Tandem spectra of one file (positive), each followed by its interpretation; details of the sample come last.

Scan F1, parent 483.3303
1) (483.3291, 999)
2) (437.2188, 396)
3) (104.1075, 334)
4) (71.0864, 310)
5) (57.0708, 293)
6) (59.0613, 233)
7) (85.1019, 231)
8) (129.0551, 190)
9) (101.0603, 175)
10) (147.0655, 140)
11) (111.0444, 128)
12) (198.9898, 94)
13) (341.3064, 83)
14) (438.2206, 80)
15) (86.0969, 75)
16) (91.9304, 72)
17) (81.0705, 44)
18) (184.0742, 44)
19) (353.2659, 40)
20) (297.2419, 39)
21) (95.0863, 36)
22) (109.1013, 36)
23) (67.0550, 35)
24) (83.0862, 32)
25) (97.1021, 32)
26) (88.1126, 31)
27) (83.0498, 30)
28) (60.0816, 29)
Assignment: By mass alone: 104.1075 C5H14NO+, 97.1021 C7H13+, 95.0863 C7H11+, 88.1126 C5H14N+, 86.0969 C5H12N+, 85.1019 C6H13+, 83.0862 C6H11+, 81.0705 C6H9+, 71.0864 C5H11+, 67.0550 C5H7+, 60.0816 C3H10N+, 59.0613 C2H7N2+, 57.0708 C4H9+. Possible markers: 104.1075 (choline). tR 318 s.

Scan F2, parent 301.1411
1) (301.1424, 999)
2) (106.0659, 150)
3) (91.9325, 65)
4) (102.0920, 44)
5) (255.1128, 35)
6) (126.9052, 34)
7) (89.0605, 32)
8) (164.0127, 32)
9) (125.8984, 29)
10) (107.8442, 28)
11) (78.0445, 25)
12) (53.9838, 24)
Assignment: By mass alone: 106.0659 C7H8N+, 89.0605 C4H9O2+. Possible markers: 89.0605 (polyethylene glycol unit). tR 319 s.

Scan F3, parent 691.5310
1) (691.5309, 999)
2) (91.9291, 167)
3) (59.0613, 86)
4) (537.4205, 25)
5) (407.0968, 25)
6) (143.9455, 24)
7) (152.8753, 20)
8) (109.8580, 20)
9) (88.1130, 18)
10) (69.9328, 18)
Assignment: By mass alone: 88.1130 C5H14N+, 59.0613 C2H7N2+. tR 319 s.

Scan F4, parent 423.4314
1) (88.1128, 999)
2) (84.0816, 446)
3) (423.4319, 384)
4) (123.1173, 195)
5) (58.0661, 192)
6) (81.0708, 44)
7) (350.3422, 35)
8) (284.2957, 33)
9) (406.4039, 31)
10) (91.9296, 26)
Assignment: Likely N-(2,2,6,6-tetramethylpiperidin-4-yl)octadecanamide, CCCCCCCCCCCCCCCCCC(=O)NC1CC(C)(C)NC(C)(C)C1 or a close isomer (C27H54N2O, [M+H]+). tR 320 s.
Fragment ions: 58.0661: C3H8N+ | 81.0708: C6H9+ | 84.0816: C5H10N+ | 88.1128: C5H14N+ | 123.1173: C9H15+ | 423.4319: C27H55N2O+ precursor
Ranked candidates for C27H54N2O [M+H]+: N-(2,2,6,6-tetramethylpiperidin-4-yl)octadecanamide, CCCCCCCCCCCCCCCCCC(=O)NC1CC(C)(C)NC(C)(C)C1: 0.74 | other: 0.26

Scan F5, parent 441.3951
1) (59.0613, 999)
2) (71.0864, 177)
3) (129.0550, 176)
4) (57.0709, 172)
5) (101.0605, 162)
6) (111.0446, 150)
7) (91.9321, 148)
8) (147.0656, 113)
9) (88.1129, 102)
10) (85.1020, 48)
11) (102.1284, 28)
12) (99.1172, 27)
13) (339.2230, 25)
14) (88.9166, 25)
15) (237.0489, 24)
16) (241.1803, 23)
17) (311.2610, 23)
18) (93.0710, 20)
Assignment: Ion C27H53O4+, likely [M+H]+ of C27H52O4; structure open. Much of the strong signal is not assigned to this ion. tR 323 s.

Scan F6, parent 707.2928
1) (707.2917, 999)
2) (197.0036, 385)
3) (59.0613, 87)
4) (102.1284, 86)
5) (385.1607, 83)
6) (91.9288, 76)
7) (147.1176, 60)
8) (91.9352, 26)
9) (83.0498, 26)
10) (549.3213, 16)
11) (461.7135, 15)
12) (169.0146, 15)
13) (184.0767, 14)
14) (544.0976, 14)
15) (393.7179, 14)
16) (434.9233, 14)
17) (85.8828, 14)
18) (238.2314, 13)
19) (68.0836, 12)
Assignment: By mass alone: 147.1176 C11H15+, 102.1284 C6H16N+, 59.0613 C2H7N2+. tR 324 s.

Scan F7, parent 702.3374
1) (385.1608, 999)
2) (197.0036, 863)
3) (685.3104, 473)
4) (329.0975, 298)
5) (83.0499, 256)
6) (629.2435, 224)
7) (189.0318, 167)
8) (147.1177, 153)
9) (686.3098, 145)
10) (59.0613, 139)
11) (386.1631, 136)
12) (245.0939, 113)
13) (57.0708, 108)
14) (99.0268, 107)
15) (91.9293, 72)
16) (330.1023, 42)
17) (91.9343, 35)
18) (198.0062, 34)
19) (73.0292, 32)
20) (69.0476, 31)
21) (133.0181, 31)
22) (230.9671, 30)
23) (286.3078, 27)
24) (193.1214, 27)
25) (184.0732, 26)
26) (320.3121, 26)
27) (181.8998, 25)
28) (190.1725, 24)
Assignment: Neutral losses: NH3 to 685.3104. By mass alone: 147.1177 C11H15+, 59.0613 C2H7N2+, 57.0708 C4H9+. Formula candidates: C39H48N3O9+, score 0.18. tR 324 s.

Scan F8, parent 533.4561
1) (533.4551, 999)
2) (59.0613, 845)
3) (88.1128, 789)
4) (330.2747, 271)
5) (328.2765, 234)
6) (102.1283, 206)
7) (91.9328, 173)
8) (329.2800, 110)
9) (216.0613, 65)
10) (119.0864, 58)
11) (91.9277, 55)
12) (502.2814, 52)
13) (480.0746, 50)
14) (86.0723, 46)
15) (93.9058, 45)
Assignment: Ion formula C32H62NaO4+; adduct and structure open. This ion alone may not settle the call. Much of the strong signal is not assigned to this ion. tR 324 s.

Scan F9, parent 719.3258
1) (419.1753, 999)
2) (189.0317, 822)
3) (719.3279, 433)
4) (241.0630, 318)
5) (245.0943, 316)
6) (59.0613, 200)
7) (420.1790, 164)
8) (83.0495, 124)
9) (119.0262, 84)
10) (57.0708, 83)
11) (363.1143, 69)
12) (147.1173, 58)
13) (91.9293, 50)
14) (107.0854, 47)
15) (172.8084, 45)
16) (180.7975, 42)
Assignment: By mass alone: 59.0613 C2H7N2+, 57.0708 C4H9+. tR 324 s.

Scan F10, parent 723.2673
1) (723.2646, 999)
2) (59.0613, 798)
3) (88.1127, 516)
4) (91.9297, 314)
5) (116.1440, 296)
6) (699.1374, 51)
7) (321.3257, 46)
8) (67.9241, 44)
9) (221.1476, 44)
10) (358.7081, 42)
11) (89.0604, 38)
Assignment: By mass alone: 116.1440 C7H18N+, 88.1127 C5H14N+, 59.0613 C2H7N2+. tR 325 s.

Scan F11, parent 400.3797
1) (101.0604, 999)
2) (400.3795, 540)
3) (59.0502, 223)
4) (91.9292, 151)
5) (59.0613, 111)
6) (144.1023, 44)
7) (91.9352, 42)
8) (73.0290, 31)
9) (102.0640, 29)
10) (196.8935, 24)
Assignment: Ion formula probably C24H50NO3+. tR 325 s.
Fragment ions: 59.0502: C3H7O+ | 101.0604: C5H9O2+ | 144.1023: C7H14NO2+ | 400.3795: C24H50NO3+ precursor

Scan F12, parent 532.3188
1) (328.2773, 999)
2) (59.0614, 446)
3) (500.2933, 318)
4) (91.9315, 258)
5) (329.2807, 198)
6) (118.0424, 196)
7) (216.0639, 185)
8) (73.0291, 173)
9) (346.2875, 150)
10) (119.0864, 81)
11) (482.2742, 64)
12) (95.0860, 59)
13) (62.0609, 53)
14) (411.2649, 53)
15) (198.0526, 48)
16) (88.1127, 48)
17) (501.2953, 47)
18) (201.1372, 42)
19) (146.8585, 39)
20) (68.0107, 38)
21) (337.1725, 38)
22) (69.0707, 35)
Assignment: Neutral losses: CH4O to 500.2933. By mass alone: 119.0864 C9H11+, 95.0860 C7H11+, 73.0291 C3H5O2+, 62.0609 C2H8NO+, 59.0614 C2H7N2+. tR 327 s.

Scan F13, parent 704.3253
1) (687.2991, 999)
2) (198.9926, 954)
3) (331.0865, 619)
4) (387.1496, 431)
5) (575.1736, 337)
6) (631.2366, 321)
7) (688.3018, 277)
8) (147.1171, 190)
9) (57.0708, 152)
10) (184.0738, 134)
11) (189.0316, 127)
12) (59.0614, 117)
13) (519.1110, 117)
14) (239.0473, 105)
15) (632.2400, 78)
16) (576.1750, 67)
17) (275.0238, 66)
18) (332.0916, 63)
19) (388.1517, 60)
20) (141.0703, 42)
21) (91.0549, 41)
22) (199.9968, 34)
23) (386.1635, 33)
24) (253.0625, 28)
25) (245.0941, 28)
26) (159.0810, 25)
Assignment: Neutral losses: NH3 to 687.2991. Formula candidates: C38H44F2N5O6+, score 0.84. Under C38H44F2N5O6+: fragments: 687.2991 C38H41F2N4O6+, 631.2366 C34H33F2N4O6+, 575.1736 C30H25F2N4O6+, 519.1110 C26H17F2N4O6+, 147.1171 C11H15+, 141.0703 C11H9+, 59.0614 C2H7N2+, 57.0708 C4H9+. tR 328 s.

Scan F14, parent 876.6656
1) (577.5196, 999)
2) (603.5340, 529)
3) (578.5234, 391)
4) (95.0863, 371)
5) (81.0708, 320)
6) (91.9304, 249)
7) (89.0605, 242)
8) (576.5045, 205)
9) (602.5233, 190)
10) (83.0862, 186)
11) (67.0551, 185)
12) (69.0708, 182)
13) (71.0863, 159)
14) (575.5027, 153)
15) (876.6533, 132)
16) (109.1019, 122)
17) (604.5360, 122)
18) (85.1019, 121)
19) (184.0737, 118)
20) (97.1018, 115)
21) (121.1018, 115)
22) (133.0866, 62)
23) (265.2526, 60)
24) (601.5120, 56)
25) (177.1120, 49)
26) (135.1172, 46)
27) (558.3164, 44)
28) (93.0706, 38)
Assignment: Ion formula probably C44H94NO15+. This scan alone may not settle the call. tR 329 s.

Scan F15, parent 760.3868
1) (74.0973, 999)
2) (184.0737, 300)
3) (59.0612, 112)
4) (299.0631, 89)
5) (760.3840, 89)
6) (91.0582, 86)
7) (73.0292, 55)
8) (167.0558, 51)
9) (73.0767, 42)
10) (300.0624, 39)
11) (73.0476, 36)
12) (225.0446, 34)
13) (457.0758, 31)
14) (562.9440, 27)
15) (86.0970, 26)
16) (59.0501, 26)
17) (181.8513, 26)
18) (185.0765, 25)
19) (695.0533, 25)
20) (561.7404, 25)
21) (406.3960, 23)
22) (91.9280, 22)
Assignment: By mass alone: 74.0973 C4H12N+, 73.0292 C3H5O2+, 59.0612 C2H7N2+. tR 330 s.

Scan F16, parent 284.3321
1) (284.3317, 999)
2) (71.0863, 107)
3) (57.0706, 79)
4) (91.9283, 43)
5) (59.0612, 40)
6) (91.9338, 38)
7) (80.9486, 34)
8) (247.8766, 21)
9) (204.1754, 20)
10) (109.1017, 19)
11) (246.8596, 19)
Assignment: Ion formula C19H42N+; adduct and structure open. tR 333 s.

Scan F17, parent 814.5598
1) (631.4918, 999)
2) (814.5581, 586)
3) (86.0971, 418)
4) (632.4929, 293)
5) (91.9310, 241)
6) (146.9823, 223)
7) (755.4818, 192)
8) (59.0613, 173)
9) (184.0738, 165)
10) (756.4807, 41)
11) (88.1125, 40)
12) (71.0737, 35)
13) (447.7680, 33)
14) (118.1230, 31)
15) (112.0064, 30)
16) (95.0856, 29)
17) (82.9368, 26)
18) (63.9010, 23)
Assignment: Probably PC 34:1;O2, C42H82NO10P, as [M+Na]+. tR 334 s.
Fragment ions: 86.0971: C5H12N+ | 146.9823: C2H5NaO4P+ | 755.4818: C39H73NaO10P+ (C3H9N lost) | 756.4807: C38H72NNaO10P+ (C4H10 lost) | 814.5581: C42H82NNaO10P+ precursor

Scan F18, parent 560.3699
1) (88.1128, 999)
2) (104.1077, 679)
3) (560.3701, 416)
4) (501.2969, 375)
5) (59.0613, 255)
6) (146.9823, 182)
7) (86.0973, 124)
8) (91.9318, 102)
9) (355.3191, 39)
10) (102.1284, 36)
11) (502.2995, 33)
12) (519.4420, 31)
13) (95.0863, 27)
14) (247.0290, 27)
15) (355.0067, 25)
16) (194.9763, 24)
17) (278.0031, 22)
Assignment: A weak lead: LPC 19:0, C27H56NO7P, [M+Na]+. tR 335 s.
Fragment ions: 86.0973: C5H12N+ | 88.1128: C5H14N+ | 104.1077: C5H14NO+ | 146.9823: C2H5NaO4P+ | 501.2969: C24H47NaO7P+ (C3H9N lost) | 560.3701: C27H56NNaO7P+ precursor

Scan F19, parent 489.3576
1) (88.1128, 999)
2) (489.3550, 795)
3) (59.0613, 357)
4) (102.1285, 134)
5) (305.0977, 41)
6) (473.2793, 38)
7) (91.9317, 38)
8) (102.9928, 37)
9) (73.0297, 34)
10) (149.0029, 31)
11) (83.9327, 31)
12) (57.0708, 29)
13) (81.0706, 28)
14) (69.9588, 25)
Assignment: Ion formula probably C28H50NaO5+. This ion alone may not settle the call. Much of the strong signal is not assigned to this ion. tR 335 s.

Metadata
Organism: Homo sapiens
MS platform: Q-Exactive
Preparation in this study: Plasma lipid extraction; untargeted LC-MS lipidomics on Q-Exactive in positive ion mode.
Clinical group: normal control
Material: plasma
Method: positive mode LC-MS, Q-Exactive
Dataset: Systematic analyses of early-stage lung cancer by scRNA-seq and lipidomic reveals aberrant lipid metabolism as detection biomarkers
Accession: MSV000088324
